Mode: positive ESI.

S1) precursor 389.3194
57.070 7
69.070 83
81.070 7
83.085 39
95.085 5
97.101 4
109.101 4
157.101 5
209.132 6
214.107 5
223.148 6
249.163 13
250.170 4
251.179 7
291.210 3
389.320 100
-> Tentative composition C29H41+. (p = 0.78). Elutes at 8.9 min.
Peaks:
  389.320 precursor
  291.210 C22H27+ (loss of C7H14)
  251.179 C19H23+
  249.163 C19H21+
  223.148 C17H19+
  209.132 C16H17+
  157.101 C12H13+
  109.101 C8H13+
  97.101 C7H13+
  95.085 C7H11+
  83.085 C6H11+
  81.070 C6H9+
  69.070 C5H9+
  57.070 C4H9+

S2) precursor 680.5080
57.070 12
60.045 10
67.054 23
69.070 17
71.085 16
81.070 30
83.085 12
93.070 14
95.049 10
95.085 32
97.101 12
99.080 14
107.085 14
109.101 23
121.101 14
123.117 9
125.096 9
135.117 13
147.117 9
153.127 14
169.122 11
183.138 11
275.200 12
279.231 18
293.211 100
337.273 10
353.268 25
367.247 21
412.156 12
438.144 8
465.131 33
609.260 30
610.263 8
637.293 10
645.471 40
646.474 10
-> Tentative composition C39H70NO8+. (p = 0.72). Elutes at 8.9 min.
Peaks:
  645.471 C39H65O7+ (loss of H2O + NH3)
  367.247 C21H35O5+
  353.268 C21H37O4+
  337.273 C21H37O3+
  293.211 C18H29O3+
  279.231 C18H31O2+
  275.200 C18H27O2+
  183.138 C11H19O2+
  169.122 C10H17O2+
  153.127 C10H17O+
  147.117 C11H15+
  135.117 C10H15+
  125.096 C8H13O+
  123.117 C9H15+
  121.101 C9H13+
  109.101 C8H13+
  107.085 C8H11+
  99.080 C6H11O+
  97.101 C7H13+
  95.085 C7H11+
  95.049 C6H7O+
  93.070 C7H9+
  83.085 C6H11+
  81.070 C6H9+
  71.085 C5H11+
  69.070 C5H9+
  67.054 C5H7+
  57.070 C4H9+

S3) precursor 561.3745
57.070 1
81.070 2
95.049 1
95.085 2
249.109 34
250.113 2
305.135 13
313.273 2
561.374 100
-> Tentative composition C31H54NaO7+. (p = 0.69). Elutes at 8.9 min.
Peaks:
  561.374 precursor
  313.273 C19H37O3+
  305.135 C15H22NaO5+
  249.109 C12H18NaO4+
  95.085 C7H11+
  95.049 C6H7O+
  81.070 C6H9+
  57.070 C4H9+

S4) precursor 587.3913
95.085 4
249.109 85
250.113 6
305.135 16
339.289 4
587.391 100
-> C33H56NaO7+; most likely C33H56O7 as [M+Na]+. No structure assigned. (p = 0.90). Elutes at 9.0 min.
Peaks:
  587.391 precursor
  339.289 C21H39O3+
  305.135 C15H22NaO5+
  249.109 C12H18NaO4+
  95.085 C7H11+

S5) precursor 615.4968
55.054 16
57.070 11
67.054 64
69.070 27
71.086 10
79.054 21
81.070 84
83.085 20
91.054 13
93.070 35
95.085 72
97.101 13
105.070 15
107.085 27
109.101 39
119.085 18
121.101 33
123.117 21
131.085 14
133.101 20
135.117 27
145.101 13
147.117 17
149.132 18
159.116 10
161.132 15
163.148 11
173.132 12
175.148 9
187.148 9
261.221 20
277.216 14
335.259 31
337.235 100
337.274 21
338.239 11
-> By mass alone: 173.132 C13H17+, 163.148 C12H19+, 161.132 C12H17+, 159.116 C12H15+, 149.132 C11H17+, 147.117 C11H15+, 145.101 C11H13+, 135.117 C10H15+, 133.101 C10H13+, 131.085 C10H11+, 123.117 C9H15+, 121.101 C9H13+, 119.085 C9H11+, 109.101 C8H13+, 107.085 C8H11+, 105.070 C8H9+, 97.101 C7H13+, 95.085 C7H11+, 93.070 C7H9+, 91.054 C7H7+, 83.085 C6H11+, 81.070 C6H9+, 79.054 C6H7+, 71.086 C5H11+, 69.070 C5H9+, 67.054 C5H7+, 57.070 C4H9+, 55.054 C4H7+. No confident formula. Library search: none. Elutes at 9.0 min.

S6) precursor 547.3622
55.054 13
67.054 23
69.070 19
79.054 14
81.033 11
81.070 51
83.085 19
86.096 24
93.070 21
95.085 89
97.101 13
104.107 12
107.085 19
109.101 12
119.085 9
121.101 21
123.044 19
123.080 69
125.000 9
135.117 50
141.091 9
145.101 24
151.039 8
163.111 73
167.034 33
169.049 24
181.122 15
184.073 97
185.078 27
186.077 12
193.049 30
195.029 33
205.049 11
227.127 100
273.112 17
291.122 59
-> By mass alone: 169.049 C8H9O4+, 163.111 C11H15O+, 145.101 C11H13+, 141.091 C8H13O2+, 135.117 C10H15+, 123.080 C8H11O+, 123.044 C7H7O2+, 121.101 C9H13+, 119.085 C9H11+, 109.101 C8H13+, 107.085 C8H11+, 104.107 C5H14NO+, 97.101 C7H13+, 95.085 C7H11+, 93.070 C7H9+, 86.096 C5H12N+, 83.085 C6H11+, 81.070 C6H9+, 81.033 C5H5O+, 79.054 C6H7+, 69.070 C5H9+, 67.054 C5H7+, 55.054 C4H7+. No confident formula. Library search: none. Elutes at 9.0 min.

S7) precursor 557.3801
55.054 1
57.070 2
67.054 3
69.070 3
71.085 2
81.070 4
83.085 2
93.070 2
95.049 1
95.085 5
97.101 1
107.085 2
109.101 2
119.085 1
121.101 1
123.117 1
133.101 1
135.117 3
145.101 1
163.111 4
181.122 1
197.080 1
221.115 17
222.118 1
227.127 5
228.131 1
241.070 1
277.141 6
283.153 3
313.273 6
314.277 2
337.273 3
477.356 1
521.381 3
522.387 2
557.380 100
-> Tentative composition C32H54NaO6+. Elutes at 9.0 min.
Peaks:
  557.380 precursor
  337.273 C21H37O3+
  313.273 C19H37O3+
  283.153 C15H23O5+
  277.141 C14H22NaO4+
  241.070 C11H13O6+
  227.127 C12H19O4+
  221.115 C11H18NaO3+
  197.080 C10H13O4+
  181.122 C11H17O2+
  163.111 C11H15O+
  145.101 C11H13+
  135.117 C10H15+
  133.101 C10H13+
  123.117 C9H15+
  121.101 C9H13+
  119.085 C9H11+
  109.101 C8H13+
  107.085 C8H11+
  97.101 C7H13+
  95.085 C7H11+
  95.049 C6H7O+
  93.070 C7H9+
  83.085 C6H11+
  81.070 C6H9+
  71.085 C5H11+
  69.070 C5H9+
  67.054 C5H7+
  57.070 C4H9+
  55.054 C4H7+

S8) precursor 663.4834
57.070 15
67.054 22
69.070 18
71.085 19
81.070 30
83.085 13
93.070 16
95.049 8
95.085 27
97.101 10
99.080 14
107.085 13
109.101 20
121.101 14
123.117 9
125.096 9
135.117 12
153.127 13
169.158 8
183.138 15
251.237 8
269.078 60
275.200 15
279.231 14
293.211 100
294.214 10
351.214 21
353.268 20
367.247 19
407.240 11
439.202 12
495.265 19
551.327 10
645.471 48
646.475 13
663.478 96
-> By mass alone: 169.158 C11H21O+, 153.127 C10H17O+, 135.117 C10H15+, 125.096 C8H13O+, 123.117 C9H15+, 121.101 C9H13+, 109.101 C8H13+, 107.085 C8H11+, 99.080 C6H11O+, 97.101 C7H13+, 95.085 C7H11+, 95.049 C6H7O+, 93.070 C7H9+, 83.085 C6H11+, 81.070 C6H9+, 71.085 C5H11+, 69.070 C5H9+, 67.054 C5H7+, 57.070 C4H9+. No confident formula. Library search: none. Elutes at 9.0 min.

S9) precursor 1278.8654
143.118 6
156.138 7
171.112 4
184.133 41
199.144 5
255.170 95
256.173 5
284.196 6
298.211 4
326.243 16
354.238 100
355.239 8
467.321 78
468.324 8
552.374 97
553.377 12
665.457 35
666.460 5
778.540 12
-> By mass alone: 156.138 C9H18NO+, 143.118 C7H15N2O+. No confident formula. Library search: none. Elutes at 9.0 min.

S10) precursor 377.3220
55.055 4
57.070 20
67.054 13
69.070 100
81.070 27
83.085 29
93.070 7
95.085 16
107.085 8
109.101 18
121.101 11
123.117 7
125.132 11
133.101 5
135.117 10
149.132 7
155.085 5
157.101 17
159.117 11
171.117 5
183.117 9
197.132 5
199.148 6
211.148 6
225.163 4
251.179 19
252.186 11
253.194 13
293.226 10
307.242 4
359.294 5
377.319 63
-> By mass alone: 159.117 C12H15+, 157.101 C12H13+, 155.085 C12H11+, 149.132 C11H17+, 135.117 C10H15+, 125.132 C9H17+, 123.117 C9H15+, 121.101 C9H13+, 109.101 C8H13+, 107.085 C8H11+, 95.085 C7H11+, 93.070 C7H9+, 83.085 C6H11+, 81.070 C6H9+, 69.070 C5H9+, 67.054 C5H7+, 57.070 C4H9+. No confident formula. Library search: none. Elutes at 9.0 min.

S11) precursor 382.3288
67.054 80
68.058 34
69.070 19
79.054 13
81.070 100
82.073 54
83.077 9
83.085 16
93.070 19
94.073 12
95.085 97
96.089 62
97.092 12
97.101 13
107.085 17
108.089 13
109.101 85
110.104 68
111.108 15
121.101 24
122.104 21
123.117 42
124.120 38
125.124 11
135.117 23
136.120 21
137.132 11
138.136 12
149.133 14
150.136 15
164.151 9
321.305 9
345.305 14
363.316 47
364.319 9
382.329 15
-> By mass alone: 149.133 C11H17+, 137.132 C10H17+, 135.117 C10H15+, 123.117 C9H15+, 121.101 C9H13+, 109.101 C8H13+, 107.085 C8H11+, 97.101 C7H13+, 95.085 C7H11+, 93.070 C7H9+, 83.085 C6H11+, 81.070 C6H9+, 79.054 C6H7+, 69.070 C5H9+, 67.054 C5H7+. No confident formula. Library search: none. Elutes at 9.1 min.

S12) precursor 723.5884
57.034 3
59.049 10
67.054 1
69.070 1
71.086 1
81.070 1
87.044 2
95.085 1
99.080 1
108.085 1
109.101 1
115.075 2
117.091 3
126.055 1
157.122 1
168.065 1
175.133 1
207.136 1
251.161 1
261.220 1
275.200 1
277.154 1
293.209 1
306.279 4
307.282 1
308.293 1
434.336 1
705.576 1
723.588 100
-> By mass alone: 168.065 C8H10NO3+, 157.122 C9H17O2+, 126.055 C6H8NO2+, 117.091 C6H13O2+, 115.075 C6H11O2+, 109.101 C8H13+, 99.080 C6H11O+, 95.085 C7H11+, 87.044 C4H7O2+, 81.070 C6H9+, 69.070 C5H9+, 67.054 C5H7+, 59.049 C3H7O+, 57.034 C3H5O+. No confident formula. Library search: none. Elutes at 9.2 min.

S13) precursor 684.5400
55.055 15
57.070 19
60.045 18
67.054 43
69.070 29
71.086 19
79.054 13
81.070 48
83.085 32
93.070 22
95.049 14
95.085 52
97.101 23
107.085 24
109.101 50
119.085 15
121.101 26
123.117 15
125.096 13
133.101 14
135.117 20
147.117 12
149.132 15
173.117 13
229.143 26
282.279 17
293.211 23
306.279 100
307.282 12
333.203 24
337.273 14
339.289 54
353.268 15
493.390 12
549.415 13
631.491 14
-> Tentative composition C39H74NO8+. (p = 0.68). Elutes at 9.2 min.
Peaks:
  631.491 C39H67O6+ (loss of 2 H2O + NH3)
  493.390 C30H53O5+
  353.268 C21H37O4+
  339.289 C21H39O3+
  337.273 C21H37O3+
  306.279 C20H36NO+
  293.211 C18H29O3+
  282.279 C18H36NO+
  229.143 C12H21O4+
  173.117 C9H17O3+
  149.132 C11H17+
  147.117 C11H15+
  135.117 C10H15+
  133.101 C10H13+
  125.096 C8H13O+
  123.117 C9H15+
  121.101 C9H13+
  119.085 C9H11+
  109.101 C8H13+
  107.085 C8H11+
  97.101 C7H13+
  95.085 C7H11+
  95.049 C6H7O+
  93.070 C7H9+
  83.085 C6H11+
  81.070 C6H9+
  79.054 C6H7+
  71.086 C5H11+
  69.070 C5H9+
  67.054 C5H7+
  57.070 C4H9+
  55.055 C4H7+

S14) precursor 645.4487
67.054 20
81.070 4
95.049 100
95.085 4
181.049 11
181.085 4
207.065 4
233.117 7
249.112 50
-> By mass alone: 95.049 C6H7O+, 67.054 C5H7+. Candidate ion formulas, none certain: C42H61O5+, score 0.15. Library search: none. Elutes at 9.3 min.

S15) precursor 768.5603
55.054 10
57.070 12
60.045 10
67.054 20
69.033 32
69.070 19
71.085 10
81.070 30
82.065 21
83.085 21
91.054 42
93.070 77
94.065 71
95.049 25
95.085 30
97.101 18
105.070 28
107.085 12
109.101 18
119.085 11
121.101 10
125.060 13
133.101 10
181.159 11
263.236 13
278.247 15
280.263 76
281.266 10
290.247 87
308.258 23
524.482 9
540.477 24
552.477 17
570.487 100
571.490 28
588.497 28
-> Mass differences fit C6H12O6 to 588.497. By mass alone: 133.101 C10H13+, 125.060 C7H9O2+, 121.101 C9H13+, 119.085 C9H11+, 109.101 C8H13+, 107.085 C8H11+, 105.070 C8H9+, 97.101 C7H13+, 95.085 C7H11+, 95.049 C6H7O+, 94.065 C6H8N+, 93.070 C7H9+, 91.054 C7H7+, 83.085 C6H11+, 82.065 C5H8N+, 81.070 C6H9+, 71.085 C5H11+, 69.070 C5H9+, 69.033 C4H5O+, 67.054 C5H7+, 60.045 C2H6NO+, 57.070 C4H9+, 55.054 C4H7+. No confident formula. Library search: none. Elutes at 9.3 min.

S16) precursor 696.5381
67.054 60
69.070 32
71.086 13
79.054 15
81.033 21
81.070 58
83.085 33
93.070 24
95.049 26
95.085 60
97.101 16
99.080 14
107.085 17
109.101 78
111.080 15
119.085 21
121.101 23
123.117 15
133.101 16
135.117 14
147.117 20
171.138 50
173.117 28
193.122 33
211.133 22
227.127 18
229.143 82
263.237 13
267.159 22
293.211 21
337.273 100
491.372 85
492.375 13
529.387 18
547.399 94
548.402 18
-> By mass alone: 173.117 C9H17O3+, 171.138 C10H19O2+, 147.117 C11H15+, 135.117 C10H15+, 133.101 C10H13+, 123.117 C9H15+, 121.101 C9H13+, 119.085 C9H11+, 111.080 C7H11O+, 109.101 C8H13+, 107.085 C8H11+, 99.080 C6H11O+, 97.101 C7H13+, 95.085 C7H11+, 95.049 C6H7O+, 93.070 C7H9+, 83.085 C6H11+, 81.070 C6H9+, 81.033 C5H5O+, 79.054 C6H7+, 71.086 C5H11+, 69.070 C5H9+, 67.054 C5H7+. Candidate ion formulas, none certain: C40H74NO8+, score 0.35. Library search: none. Elutes at 9.3 min.

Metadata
Study organism: Alternaria
MS platform: Q Exactive
This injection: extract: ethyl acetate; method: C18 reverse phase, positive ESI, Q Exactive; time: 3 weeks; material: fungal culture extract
Project: Chemical and Genetic Fungal Diversity
Keywords: LCMS, ALTERNARIA
